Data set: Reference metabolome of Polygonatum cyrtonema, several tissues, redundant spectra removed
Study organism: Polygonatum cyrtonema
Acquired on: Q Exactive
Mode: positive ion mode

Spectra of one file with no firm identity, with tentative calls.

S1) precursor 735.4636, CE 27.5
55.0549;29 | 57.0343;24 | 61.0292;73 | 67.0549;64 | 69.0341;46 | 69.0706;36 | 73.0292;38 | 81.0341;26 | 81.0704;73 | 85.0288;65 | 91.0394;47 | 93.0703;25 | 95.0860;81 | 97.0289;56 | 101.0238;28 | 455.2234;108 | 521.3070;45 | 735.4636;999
By mass alone: 101.0238 C4H5O3+, 97.0289 C5H5O2+, 95.0860 C7H11+, 91.0394 C3H7O3+, 85.0288 C4H5O2+, 81.0704 C6H9+, 69.0341 C4H5O+, 67.0549 C5H7+. No confident formula. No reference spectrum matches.

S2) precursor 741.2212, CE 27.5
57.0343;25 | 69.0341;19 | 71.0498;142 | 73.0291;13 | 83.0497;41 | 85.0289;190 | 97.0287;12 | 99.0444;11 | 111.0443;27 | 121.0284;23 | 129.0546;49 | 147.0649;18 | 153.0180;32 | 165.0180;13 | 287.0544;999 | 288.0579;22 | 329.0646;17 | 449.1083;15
Peaks explained: 287.0544 C15H11O6+, 129.0546 C6H9O3+, 85.0289 C4H5O2+, 83.0497 C5H7O+, 71.0498 C4H7O+. Tentatively CC1OC(Oc2c(-c3ccc(O)cc3)oc3cc(OC4OC(CO)C(O)C(O)C4OC4OC(C)C(O)C(O)C4O)cc(O)c3c2=O)C(O)C(O)C1O or a related isomer (C33H40O19, [M+H]+).
Possible structures for C33H40O19 [M+H]+ (probability): Kaempferol-3-Glucoside-2''-Rhamnoside-7-Rhamnoside, CC1OC(Oc2cc(O)c3c(=O)c(OC4OC(CO)C(O)C(O)C4OC4OC(C)C(O)C(O)C4O)c(-c4ccc(O)cc4)oc3c2)C(O)C(O)C1O 16%; CC1OC(Oc2cc(O)c3c(=O)c(OC4OC(C)C(O)C(O)C4OC4OC(CO)C(O)C(O)C4O)c(-c4ccc(O)cc4)oc3c2)C(O)C(O)C1O 10%; CC1OC(Oc2c(-c3ccc(O)cc3)oc3cc(OC4OC(CO)C(O)C(O)C4OC4OC(C)C(O)C(O)C4O)cc(O)c3c2=O)C(O)C(O)C1O 9%; CC1OC(Oc2cc(O)c3c(=O)c(OC4OC(C)C(OC5OC(CO)C(O)C(O)C5O)C(O)C4O)c(-c4ccc(O)cc4)oc3c2)C(O)C(O)C1O 8%; other 57%

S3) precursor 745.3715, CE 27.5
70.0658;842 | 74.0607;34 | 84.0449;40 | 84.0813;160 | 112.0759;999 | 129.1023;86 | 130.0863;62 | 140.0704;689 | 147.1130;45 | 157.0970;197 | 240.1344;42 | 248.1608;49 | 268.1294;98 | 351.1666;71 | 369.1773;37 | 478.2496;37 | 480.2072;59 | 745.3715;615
By mass alone: 157.0970 C7H13N2O2+, 140.0704 C7H10NO2+, 130.0863 C6H12NO2+, 129.1023 C6H13N2O+, 112.0759 C6H10NO+, 84.0813 C5H10N+. Commonly read as 84.0813 (lysine or pipecolate immonium), though other structures fit. No confident formula. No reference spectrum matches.

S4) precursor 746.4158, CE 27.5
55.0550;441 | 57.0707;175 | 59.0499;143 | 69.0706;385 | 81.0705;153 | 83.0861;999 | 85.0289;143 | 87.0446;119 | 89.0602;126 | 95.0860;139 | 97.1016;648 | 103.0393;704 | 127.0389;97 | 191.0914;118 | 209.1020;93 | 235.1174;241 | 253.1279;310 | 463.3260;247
By mass alone: 103.0393 C4H7O3+, 97.1016 C7H13+, 95.0860 C7H11+, 89.0602 C4H9O2+, 87.0446 C4H7O2+, 85.0289 C4H5O2+, 83.0861 C6H11+, 81.0705 C6H9+. Candidate ion formulas, none certain: C33H64NO17+, score 0.35. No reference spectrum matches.

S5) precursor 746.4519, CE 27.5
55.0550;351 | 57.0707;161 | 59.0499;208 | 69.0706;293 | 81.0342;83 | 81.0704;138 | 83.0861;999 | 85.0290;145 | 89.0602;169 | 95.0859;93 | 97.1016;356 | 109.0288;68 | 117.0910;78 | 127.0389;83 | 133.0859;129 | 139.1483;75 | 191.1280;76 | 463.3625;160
By mass alone: 133.0859 C6H13O3+, 127.0389 C6H7O3+, 97.1016 C7H13+, 95.0859 C7H11+, 89.0602 C4H9O2+, 85.0290 C4H5O2+, 83.0861 C6H11+, 81.0704 C6H9+. Commonly read as 89.0602 (polyethylene glycol unit), though other structures fit. No confident formula. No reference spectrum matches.

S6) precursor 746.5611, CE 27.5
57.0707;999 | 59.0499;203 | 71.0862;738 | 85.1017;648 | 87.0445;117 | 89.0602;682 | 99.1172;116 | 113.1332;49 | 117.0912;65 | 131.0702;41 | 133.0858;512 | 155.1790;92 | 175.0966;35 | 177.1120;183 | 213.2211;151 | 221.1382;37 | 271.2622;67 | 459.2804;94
Assigned ions: 89.0602 C4H9O2+, 71.0862 C5H11+, 57.0707 C4H9+. Likely formula C37H76O13 ([M+NH4]+, ion C37H80NO13+).
Possible structures for C37H76O13 [M+NH4]+ (probability): CCCCCCCCCCOCC(C)OCC(C)OCC(C)OCCOCCOCCOCCOCCOCCOCCOCCOCCO (in silico) 18%; other 82%

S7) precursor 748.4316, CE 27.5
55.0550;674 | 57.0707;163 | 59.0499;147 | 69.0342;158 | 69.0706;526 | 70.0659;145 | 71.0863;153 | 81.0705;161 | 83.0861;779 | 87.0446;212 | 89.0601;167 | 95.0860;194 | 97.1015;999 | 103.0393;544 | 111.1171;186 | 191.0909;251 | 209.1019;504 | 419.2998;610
By mass alone: 111.1171 C8H15+, 103.0393 C4H7O3+, 97.1015 C7H13+, 95.0860 C7H11+, 89.0601 C4H9O2+, 87.0446 C4H7O2+, 83.0861 C6H11+, 81.0705 C6H9+. Commonly read as 89.0601 (polyethylene glycol unit), though other structures fit. No confident formula. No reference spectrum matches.

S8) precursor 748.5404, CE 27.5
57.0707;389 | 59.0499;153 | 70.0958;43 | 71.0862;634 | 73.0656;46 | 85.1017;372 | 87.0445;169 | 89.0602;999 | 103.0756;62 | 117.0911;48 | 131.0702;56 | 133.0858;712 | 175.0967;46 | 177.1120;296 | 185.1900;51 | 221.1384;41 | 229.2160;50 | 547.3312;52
Fragment formulas: 133.0858 C6H13O3+, 89.0602 C4H9O2+. Tentatively CCCCCCCCCCOCCOCCOCCOCCOCCOCCOCCOCCOCCOCCOCCOCCOCCO or a related isomer (C36H74O14, [M+NH4]+).
Possible structures for C36H74O14 [M+NH4]+ (probability): CCCCCCCCCCOCCOCCOCCOCCOCCOCCOCCOCCOCCOCCOCCOCCOCCO 59%; other 41%

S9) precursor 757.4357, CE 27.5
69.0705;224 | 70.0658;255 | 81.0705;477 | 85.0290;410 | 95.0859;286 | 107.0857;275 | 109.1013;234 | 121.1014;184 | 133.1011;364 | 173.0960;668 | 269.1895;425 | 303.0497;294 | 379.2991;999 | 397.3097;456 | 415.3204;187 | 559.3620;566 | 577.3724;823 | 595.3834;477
Losses from the precursor: C6H10O5 to 595.3834, C6H12O6 to 577.3724. By mass alone: 133.1011 C10H13+, 121.1014 C9H13+, 109.1013 C8H13+, 107.0857 C8H11+, 95.0859 C7H11+, 85.0290 C4H5O2+, 81.0705 C6H9+, 69.0705 C5H9+. No confident formula. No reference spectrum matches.

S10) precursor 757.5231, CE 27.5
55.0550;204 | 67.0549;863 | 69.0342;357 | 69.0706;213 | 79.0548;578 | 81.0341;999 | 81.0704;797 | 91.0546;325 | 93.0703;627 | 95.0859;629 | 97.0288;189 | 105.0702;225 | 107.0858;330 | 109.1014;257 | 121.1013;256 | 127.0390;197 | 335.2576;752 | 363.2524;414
By mass alone: 107.0858 C8H11+, 95.0859 C7H11+, 93.0703 C7H9+, 91.0546 C7H7+, 81.0704 C6H9+, 81.0341 C5H5O+, 79.0548 C6H7+, 69.0342 C4H5O+. Commonly read as 91.0546 (benzyl or tropylium), though other structures fit. No confident formula. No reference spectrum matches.

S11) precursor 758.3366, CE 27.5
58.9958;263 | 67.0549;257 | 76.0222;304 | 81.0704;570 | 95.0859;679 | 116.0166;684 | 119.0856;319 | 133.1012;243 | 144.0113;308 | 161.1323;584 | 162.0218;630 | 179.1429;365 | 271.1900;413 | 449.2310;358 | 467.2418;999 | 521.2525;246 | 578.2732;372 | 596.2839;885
Losses from the precursor: C6H10O5 to 596.2839, C6H12O6 to 578.2732. By mass alone: 161.1323 C12H17+, 133.1012 C10H13+, 119.0856 C9H11+, 95.0859 C7H11+, 81.0704 C6H9+. No confident formula. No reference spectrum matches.

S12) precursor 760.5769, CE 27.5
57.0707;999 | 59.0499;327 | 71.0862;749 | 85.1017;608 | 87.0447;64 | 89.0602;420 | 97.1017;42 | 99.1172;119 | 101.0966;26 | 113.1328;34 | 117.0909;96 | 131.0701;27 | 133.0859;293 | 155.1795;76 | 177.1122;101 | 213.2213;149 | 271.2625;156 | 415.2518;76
Assigned ions: 85.1017 C6H13+, 71.0862 C5H11+, 57.0707 C4H9+. Likely formula C38H78O13 ([M+NH4]+, ion C38H82NO13+).
Possible structures for C38H78O13 [M+NH4]+ (probability): CCCCCCCCCCOCC(C)OCC(C)OCC(C)OCC(C)OCCOCCOCCOCCOCCOCCOCCOCCO (in silico) 21%; other 79%

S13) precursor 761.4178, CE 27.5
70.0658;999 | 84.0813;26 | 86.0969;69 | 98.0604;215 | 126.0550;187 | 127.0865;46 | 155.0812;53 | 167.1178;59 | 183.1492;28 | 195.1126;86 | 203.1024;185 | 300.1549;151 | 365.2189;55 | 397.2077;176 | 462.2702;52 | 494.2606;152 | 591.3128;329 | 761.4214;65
Best ion formula, uncertain: C36H57N8O10+.

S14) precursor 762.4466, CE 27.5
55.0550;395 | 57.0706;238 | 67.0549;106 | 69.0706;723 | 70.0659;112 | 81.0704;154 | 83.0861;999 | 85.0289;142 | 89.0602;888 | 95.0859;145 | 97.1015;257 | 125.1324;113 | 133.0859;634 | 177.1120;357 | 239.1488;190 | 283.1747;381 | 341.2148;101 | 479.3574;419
By mass alone: 133.0859 C6H13O3+, 125.1324 C9H17+, 97.1015 C7H13+, 95.0859 C7H11+, 89.0602 C4H9O2+, 85.0289 C4H5O2+, 83.0861 C6H11+, 81.0704 C6H9+. Commonly read as 133.0859 (polyethylene glycol unit), 89.0602 (polyethylene glycol unit), though other structures fit. No confident formula. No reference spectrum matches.

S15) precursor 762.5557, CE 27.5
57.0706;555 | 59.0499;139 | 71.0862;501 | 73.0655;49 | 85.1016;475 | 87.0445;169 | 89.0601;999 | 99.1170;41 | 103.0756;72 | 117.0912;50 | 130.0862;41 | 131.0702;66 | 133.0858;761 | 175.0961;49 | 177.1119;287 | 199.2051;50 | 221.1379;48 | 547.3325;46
Likely formula C37H76O14 ([M+NH4]+, ion C37H80NO14+).
Possible structures for C37H76O14 [M+NH4]+ (probability): CCCCCCCCCCCOCCOCCOCCOCCOCCOCCOCCOCCOCCOCCOCCOCCOCCO 46%; other 54%
